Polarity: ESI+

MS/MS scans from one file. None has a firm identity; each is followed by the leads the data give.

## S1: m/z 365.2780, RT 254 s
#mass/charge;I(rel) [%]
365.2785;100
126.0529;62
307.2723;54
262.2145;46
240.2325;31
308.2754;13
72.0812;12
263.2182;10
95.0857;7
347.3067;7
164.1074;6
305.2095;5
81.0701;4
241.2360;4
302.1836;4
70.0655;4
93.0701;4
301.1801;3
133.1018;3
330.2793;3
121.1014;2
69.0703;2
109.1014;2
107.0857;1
Likely Lauramidopropyl betaine, CCCCCCCCCCCC(=O)NCCC[N+](C)(C)CC(=O)[O-] or a close isomer (C19H38N2O3, [M+Na]+). Class: Carboxylic acids and derivatives.
Possible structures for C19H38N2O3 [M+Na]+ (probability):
- Lauramidopropyl betaine, CCCCCCCCCCCC(=O)NCCC[N+](C)(C)CC(=O)[O-], p=0.90
- not listed, p=0.10
Fragment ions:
- 70.0655 C4H8N+
- 72.0812 C4H10N+
- 81.0701 C6H9+
- 93.0701 C7H9+
- 95.0857 C7H11+
- 126.0529 C4H9NNaO2+
- 133.1018 C10H13+
- 164.1074 C10H14NO+
- 240.2325 C15H30NO+ loss of C4H8NNaO2
- 262.2145 C15H29NNaO+ loss of C4H9NO2
- 305.2095 C17H30NaO3+ loss of C2H8N2
- 307.2723 C17H36N2NaO+ loss of C2H2O2
- 365.2785 precursor

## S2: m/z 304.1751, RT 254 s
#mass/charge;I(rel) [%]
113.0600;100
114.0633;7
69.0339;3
[M+NH4]+ of C14H22O6, probably C=C(C)C(=O)OCCOCCOCCOC(=O)C(=C)C. Class: Carboxylic acids and derivatives.
Possible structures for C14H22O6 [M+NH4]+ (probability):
- C=C(C)C(=O)OCCOCCOCCOC(=O)C(=C)C, p=0.74
- not listed, p=0.26
Fragment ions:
- 113.0600 C6H9O2+ (*CCOC(=O)C(=C)C)

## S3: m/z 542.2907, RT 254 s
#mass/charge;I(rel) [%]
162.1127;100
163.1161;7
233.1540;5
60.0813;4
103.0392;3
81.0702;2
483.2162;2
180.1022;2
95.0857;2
Ranked ion formulas (unconfirmed): C26H44N3O7S+, score 0.60. The first would be C26H43N3O7S as [M+H]+. Assuming C26H44N3O7S+: assigned ions: 233.1540 C15H21O2+, 162.1127 C7H16NO3+.

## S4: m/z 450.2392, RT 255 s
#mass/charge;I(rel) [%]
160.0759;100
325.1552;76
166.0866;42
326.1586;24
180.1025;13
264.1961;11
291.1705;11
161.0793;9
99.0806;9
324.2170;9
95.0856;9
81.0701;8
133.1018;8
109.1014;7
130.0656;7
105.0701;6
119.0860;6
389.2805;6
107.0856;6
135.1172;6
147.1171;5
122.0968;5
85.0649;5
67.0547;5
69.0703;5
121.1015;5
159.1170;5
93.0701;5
Ranked ion formulas (unconfirmed): C26H32N3O4+, score 0.71. The first would be C26H31N3O4 as [M+H]+. Assuming C26H32N3O4+: fragments: 325.1552 C19H21N2O3+, 291.1705 C16H23N2O3+, 264.1961 C16H26NO2+, 180.1025 C10H14NO2+, 166.0866 C9H12NO2+, 160.0759 C10H10NO+, 159.1170 C12H15+, 147.1171 C11H15+, 135.1172 C10H15+, 133.1018 C10H13+, 130.0656 C9H8N+, 122.0968 C8H12N+, 121.1015 C9H13+, 119.0860 C9H11+, 109.1014 C8H13+, 107.0856 C8H11+, 105.0701 C8H9+, 99.0806 C6H11O+, 95.0856 C7H11+, 93.0701 C7H9+, 85.0649 C5H9O+, 81.0701 C6H9+, 69.0703 C5H9+, 67.0547 C5H7+.

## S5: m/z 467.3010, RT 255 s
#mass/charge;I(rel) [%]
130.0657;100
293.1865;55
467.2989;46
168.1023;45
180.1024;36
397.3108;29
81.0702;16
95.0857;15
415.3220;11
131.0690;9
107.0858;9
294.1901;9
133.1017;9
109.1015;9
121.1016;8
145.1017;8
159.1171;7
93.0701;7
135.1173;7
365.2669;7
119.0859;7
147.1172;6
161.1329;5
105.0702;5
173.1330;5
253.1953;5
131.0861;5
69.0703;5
Fragments with one fitting formula: 161.1329 C12H17+, 159.1171 C12H15+, 147.1172 C11H15+, 145.1017 C11H13+, 135.1173 C10H15+, 133.1017 C10H13+, 130.0657 C9H8N+, 121.1016 C9H13+, 119.0859 C9H11+, 109.1015 C8H13+, 107.0858 C8H11+, 105.0702 C8H9+, 95.0857 C7H11+, 93.0701 C7H9+, 81.0702 C6H9+. Possible markers: 130.0657 (indole methylene).

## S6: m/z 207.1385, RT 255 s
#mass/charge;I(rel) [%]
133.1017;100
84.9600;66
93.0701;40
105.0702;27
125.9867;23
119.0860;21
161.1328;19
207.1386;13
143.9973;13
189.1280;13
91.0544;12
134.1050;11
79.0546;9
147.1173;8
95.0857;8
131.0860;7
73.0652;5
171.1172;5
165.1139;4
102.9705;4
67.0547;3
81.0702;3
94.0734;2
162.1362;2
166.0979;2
Best ion formula, uncertain: C13H19O2+. This spectrum alone may not be enough to confirm it.
Fragment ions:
- 73.0652 C4H9O+ loss of C9H10O
- 79.0546 C6H7+ loss of C7H12O2
- 91.0544 C7H7+ loss of C6H12O2
- 93.0701 C7H9+ loss of C6H10O2
- 95.0857 C7H11+ loss of C6H8O2
- 105.0702 C8H9+ loss of C5H10O2
- 119.0860 C9H11+ loss of C4H8O2
- 131.0860 C10H11+ loss of C3H8O2
- 133.1017 C10H13+ loss of C3H6O2
- 147.1173 C11H15+ loss of C2H4O2
- 161.1328 C12H17+ loss of CH2O2
- 171.1172 C13H15+ loss of 2 H2O
- 189.1280 C13H17O+ loss of H2O
- 207.1386 precursor

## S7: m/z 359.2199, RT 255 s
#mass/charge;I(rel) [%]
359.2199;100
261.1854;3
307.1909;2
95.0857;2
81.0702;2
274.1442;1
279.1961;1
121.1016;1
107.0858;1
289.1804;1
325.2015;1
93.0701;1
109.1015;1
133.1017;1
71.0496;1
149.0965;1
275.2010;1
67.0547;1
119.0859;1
C20H32NaO4+; most likely C20H32O4 as [M+Na]+. No structure assigned.
Fragment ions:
- 67.0547 C5H7+
- 71.0496 C4H7O+
- 81.0702 C6H9+
- 93.0701 C7H9+
- 95.0857 C7H11+
- 107.0858 C8H11+
- 109.1015 C8H13+
- 119.0859 C9H11+
- 121.1016 C9H13+
- 133.1017 C10H13+
- 149.0965 C10H13O+
- 261.1854 C17H25O2+ loss of C3H7NaO2
- 275.2010 C18H27O2+ loss of C2H5NaO2
- 279.1961 C17H27O3+ loss of C3H5NaO
- 289.1804 C18H25O3+ loss of C2H7NaO
- 307.1909 C18H27O4+ loss of C2H5Na
- 359.2199 precursor

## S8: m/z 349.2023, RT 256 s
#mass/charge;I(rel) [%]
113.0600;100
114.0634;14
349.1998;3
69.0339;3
Fragments with one fitting formula: 113.0600 C6H9O2+. Ranked ion formulas (unconfirmed): C20H29O5+, score 0.10.

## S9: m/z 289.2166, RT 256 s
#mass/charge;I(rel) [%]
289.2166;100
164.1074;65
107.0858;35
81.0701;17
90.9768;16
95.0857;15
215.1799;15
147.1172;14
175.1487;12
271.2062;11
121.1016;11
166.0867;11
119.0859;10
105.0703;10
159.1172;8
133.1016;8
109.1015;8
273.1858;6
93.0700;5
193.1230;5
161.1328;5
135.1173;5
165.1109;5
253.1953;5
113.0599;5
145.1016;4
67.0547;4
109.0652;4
Composition C19H29O2+; not identified further.
Possible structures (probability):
- Oxandrolone, CC12COC(=O)CC1CCC1C2CCC2(C)C1CCC2(C)O as [M+H-H2O]+, p=0.10
- 16-alpha-hydroxyandrosterone, CC12CCC3C(CCC4CC(O)CCC43C)C1CC(O)C2=O as [M+H-H2O]+, p=0.07
- CC12CCC3C(CCC4CCCCC43C)C1CC(=O)C2=O as [M+H]+, p=0.07
- CC1(C)CCC2=C1CCC1C2CCC2CC(=O)OCC21C as [M+H]+, p=0.04
- CC12CCCC1C1CCC3CC(=O)CC(=O)C3(C)C1CC2 as [M+H]+, p=0.04
- not listed, p=0.68
Fragment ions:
- 67.0547 C5H7+
- 81.0701 C6H9+
- 93.0700 C7H9+ loss of C12H20O2
- 95.0857 C7H11+ loss of C12H18O2
- 105.0703 C8H9+ loss of C11H20O2
- 107.0858 C8H11+ loss of C11H18O2
- 109.0652 C7H9O+ loss of C12H20O
- 109.1015 C8H13+ loss of C11H16O2
- 113.0599 C6H9O2+ loss of C13H20
- 119.0859 C9H11+ loss of C10H18O2
- 121.1016 C9H13+ loss of C10H16O2
- 133.1016 C10H13+ loss of C9H16O2
- 135.1173 C10H15+ loss of C9H14O2
- 145.1016 C11H13+ loss of C8H16O2
- 147.1172 C11H15+ loss of C8H14O2
- 159.1172 C12H15+ loss of C7H14O2
- 161.1328 C12H17+ loss of C7H12O2
- 175.1487 C13H19+ loss of C6H10O2
- 193.1230 C12H17O2+ loss of C7H12
- 215.1799 C16H23+ loss of C3H6O2
- 253.1953 C19H25+ loss of 2 H2O
- 271.2062 C19H27O+ loss of H2O
- 273.1858 C18H25O2+ loss of CH4
- 289.2166 precursor

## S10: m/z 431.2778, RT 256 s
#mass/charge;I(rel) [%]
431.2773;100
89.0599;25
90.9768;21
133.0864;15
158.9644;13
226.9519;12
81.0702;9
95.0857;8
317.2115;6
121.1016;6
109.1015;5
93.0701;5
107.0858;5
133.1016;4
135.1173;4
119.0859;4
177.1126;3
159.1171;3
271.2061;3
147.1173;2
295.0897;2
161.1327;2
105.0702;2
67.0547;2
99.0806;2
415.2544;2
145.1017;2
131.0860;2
C24H40NaO5+; most likely C24H40O5 as [M+Na]+. No structure assigned.
Possible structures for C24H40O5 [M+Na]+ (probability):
- Muricholic acid, CC(CCC(=O)O)C1CCC2C3C(O)C(O)C4CC(O)CCC4(C)C3CCC12C, p=0.08
- not listed, p=0.92
Fragment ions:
- 67.0547 C5H7+
- 81.0702 C6H9+
- 93.0701 C7H9+
- 95.0857 C7H11+
- 99.0806 C6H11O+
- 105.0702 C8H9+
- 107.0858 C8H11+
- 109.1015 C8H13+
- 119.0859 C9H11+
- 121.1016 C9H13+
- 131.0860 C10H11+
- 133.1016 C10H13+
- 135.1173 C10H15+
- 145.1017 C11H13+
- 147.1173 C11H15+
- 159.1171 C12H15+
- 161.1327 C12H17+
- 271.2061 C19H27O+ loss of C5H13NaO4
- 317.2115 C20H29O3+ loss of C4H11NaO2
- 431.2773 precursor

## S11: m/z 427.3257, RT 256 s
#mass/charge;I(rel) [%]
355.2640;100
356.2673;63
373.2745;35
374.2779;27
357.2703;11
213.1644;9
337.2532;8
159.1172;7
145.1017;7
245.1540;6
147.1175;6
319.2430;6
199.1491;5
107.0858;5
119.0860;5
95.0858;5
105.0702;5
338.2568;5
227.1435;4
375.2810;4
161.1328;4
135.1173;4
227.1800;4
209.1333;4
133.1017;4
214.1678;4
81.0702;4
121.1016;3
cholic acid, CC(CCC(=O)O)C1CCC2C3C(O)CC4CC(O)CCC4(C)C3CC(O)C12C or a close isomer (C24H40O5, [M+NH4]+). Class: Steroids and steroid derivatives. The selected precursor is its M+1 isotope peak.

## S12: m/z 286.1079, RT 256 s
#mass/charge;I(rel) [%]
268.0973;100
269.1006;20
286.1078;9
[M+H]+ of C16H15NO4, probably Coumarin 343, O=C(O)c1cc2cc3c4c(c2oc1=O)CCCN4CCC3. Class: Coumarins and derivatives.
Possible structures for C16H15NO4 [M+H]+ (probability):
- Coumarin 343, O=C(O)c1cc2cc3c4c(c2oc1=O)CCCN4CCC3, p=0.82
- not listed, p=0.18
Fragment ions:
- 268.0973 C16H14NO3+ loss of H2O
- 286.1078 precursor

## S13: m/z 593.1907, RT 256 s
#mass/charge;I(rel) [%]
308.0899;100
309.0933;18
[2M+Na]+ of C16H15NO4, probably Coumarin 343, O=C(O)c1cc2cc3c4c(c2oc1=O)CCCN4CCC3. Class: Coumarins and derivatives. This ion alone may not settle the call.
Fragment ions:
- 308.0899 C16H15NNaO4+

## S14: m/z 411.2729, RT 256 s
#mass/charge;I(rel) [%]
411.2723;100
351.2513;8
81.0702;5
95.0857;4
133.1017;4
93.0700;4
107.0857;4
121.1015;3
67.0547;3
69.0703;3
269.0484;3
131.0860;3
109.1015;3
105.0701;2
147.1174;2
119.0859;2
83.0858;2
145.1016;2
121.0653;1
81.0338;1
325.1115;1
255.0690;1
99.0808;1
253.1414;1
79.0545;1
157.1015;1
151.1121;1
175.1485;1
Mass differences fit C2H4O2 to 351.2513. Fragments with one fitting formula: 157.1015 C12H13+, 151.1121 C10H15O+, 147.1174 C11H15+, 145.1016 C11H13+, 133.1017 C10H13+, 131.0860 C10H11+, 121.1015 C9H13+, 121.0653 C8H9O+, 119.0859 C9H11+, 109.1015 C8H13+, 107.0857 C8H11+, 105.0701 C8H9+, 99.0808 C6H11O+, 95.0857 C7H11+, 93.0700 C7H9+, 83.0858 C6H11+, 81.0702 C6H9+, 81.0338 C5H5O+, 79.0545 C6H7+, 69.0703 C5H9+, 67.0547 C5H7+.

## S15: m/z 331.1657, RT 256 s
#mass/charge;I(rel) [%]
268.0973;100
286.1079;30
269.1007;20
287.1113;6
[M+NH4]+ of C18H19NO4, probably Coumarin 314, CCOC(=O)c1cc2cc3c4c(c2oc1=O)CCCN4CCC3. Class: Coumarins and derivatives.
Possible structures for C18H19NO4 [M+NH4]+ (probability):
- Coumarin 314, CCOC(=O)c1cc2cc3c4c(c2oc1=O)CCCN4CCC3, p=0.87
- not listed, p=0.13
Fragment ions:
- 268.0973 C16H14NO3+ (*C(=O)c1cc2cc3c4c(c2oc1=O)CCCN4CCC3)
- 286.1079 C16H16NO4+ loss of C2H7N

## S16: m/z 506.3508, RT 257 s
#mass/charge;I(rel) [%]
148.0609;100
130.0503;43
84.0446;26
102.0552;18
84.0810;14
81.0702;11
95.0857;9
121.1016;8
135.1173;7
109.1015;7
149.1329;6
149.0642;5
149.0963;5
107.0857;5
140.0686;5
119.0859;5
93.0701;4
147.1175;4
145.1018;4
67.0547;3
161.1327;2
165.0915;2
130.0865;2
Tentatively glutamylolithocholic acid, CC(CCC(=O)NC(CCC(=O)O)C(=O)O)C1CCC2C3CCC4CC(O)CCC4(C)C3CCC12C or a related isomer (C29H47NO6, [M+H]+).
Possible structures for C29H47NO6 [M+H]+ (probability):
- glutamylolithocholic acid, CC(CCC(=O)NC(CCC(=O)O)C(=O)O)C1CCC2C3CCC4CC(O)CCC4(C)C3CCC12C, p=0.32
- not listed, p=0.68
Fragment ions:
- 81.0702 C6H9+
- 84.0446 C4H6NO+
- 84.0810 C5H10N+
- 93.0701 C7H9+
- 95.0857 C7H11+
- 102.0552 C4H8NO2+
- 107.0857 C8H11+
- 109.1015 C8H13+
- 119.0859 C9H11+
- 121.1016 C9H13+
- 130.0503 C5H8NO3+
- 135.1173 C10H15+
- 148.0609 C5H10NO4+
- 149.0963 C10H13O+
- 149.1329 C11H17+

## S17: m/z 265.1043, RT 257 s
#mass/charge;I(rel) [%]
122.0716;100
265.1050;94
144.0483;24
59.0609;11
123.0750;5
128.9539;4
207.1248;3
Best ion formula, uncertain: C12H18NaO5+. This ion alone may not settle the call.

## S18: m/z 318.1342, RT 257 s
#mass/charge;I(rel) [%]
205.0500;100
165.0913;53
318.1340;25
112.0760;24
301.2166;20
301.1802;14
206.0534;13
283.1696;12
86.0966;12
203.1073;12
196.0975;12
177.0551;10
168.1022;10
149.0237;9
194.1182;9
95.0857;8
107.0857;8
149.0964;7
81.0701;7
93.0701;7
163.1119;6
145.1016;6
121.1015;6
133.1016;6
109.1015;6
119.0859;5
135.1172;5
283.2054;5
[M+H]+ of C17H19NO5, probably Piperodione, O=C(CCC(=O)c1ccc2c(c1)OCO2)C(=O)N1CCCCC1.
Possible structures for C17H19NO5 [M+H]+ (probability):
- Piperodione, O=C(CCC(=O)c1ccc2c(c1)OCO2)C(=O)N1CCCCC1, p=0.76
- not listed, p=0.24
Fragment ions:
- 81.0701 C6H9+
- 86.0966 C5H12N+ (*N1CCCCC1)
- 93.0701 C7H9+
- 95.0857 C7H11+
- 107.0857 C8H11+
- 109.1015 C8H13+
- 112.0760 C6H10NO+ (*C(=O)N1CCCCC1)
- 119.0859 C9H11+ loss of C8H9NO5
- 121.1015 C9H13+ loss of C8H7NO5
- 133.1016 C10H13+ loss of C7H7NO5
- 135.1172 C10H15+ loss of C7H5NO5
- 145.1016 C11H13+ loss of C6H7NO5
- 149.0237 C8H5O3+ (*C(=O)c1ccc2c(c1)OCO2)
- 149.0964 C10H13O+ loss of C7H7NO4
- 163.1119 C11H15O+ loss of C6H5NO4
- 165.0913 C10H13O2+ loss of C7H7NO3
- 168.1022 C9H14NO2+ (*CCC(=O)C(=O)N1CCCCC1)
- 177.0551 C10H9O3+ (*CCC(=O)c1ccc2c(c1)OCO2)
- 194.1182 C11H16NO2+ loss of C6H4O3
- 196.0975 C10H14NO3+ (*C(=O)CCC(=O)C(=O)N1CCCCC1)
- 203.1073 C13H15O2+ loss of C4H5NO3
- 205.0500 C11H9O4+ (*C(=O)CCC(=O)c1ccc2c(c1)OCO2)
- 318.1340 precursor

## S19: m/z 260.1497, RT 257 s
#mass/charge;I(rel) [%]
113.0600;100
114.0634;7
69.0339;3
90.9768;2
[M+NH4]+ of C12H18O5; best candidate, uncertain: C=C(C)C(=O)OCCOCCOC(=O)C(=C)C.
Possible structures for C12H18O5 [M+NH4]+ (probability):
- C=C(C)C(=O)OCCOCCOC(=O)C(=C)C, p=0.54
- not listed, p=0.46
Fragment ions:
- 113.0600 C6H9O2+ loss of C6H13NO3
